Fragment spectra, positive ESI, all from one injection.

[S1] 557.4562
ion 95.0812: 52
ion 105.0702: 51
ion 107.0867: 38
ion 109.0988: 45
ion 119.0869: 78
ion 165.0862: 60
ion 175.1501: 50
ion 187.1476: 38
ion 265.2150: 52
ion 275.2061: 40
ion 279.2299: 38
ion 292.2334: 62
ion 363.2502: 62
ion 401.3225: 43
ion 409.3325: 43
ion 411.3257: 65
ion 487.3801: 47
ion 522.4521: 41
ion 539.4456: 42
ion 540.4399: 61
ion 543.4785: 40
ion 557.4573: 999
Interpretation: Ion formula probably C36H61O4+. This scan alone may not settle the call. Observed at 466 s.

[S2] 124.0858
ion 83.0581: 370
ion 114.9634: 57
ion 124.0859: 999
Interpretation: Ion formula C6H10N3+; adduct and structure open. This scan alone may not settle the call. Observed at 467 s.

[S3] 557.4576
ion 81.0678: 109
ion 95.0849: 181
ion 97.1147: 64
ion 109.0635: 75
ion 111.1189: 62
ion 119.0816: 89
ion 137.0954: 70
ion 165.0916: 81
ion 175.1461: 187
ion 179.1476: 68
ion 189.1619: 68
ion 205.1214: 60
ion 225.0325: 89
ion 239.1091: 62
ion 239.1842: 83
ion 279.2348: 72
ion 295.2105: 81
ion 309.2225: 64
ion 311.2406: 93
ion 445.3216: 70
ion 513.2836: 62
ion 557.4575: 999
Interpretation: Ion formula probably C36H61O4+. This scan alone may not settle the call. Observed at 468 s.

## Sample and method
Sample origin: Homo sapiens
MS platform: maXis
Clinical group: healthy
Extract: methanol-water (1:1)
Material: feces
Method: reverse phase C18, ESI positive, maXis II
Dataset: twin study
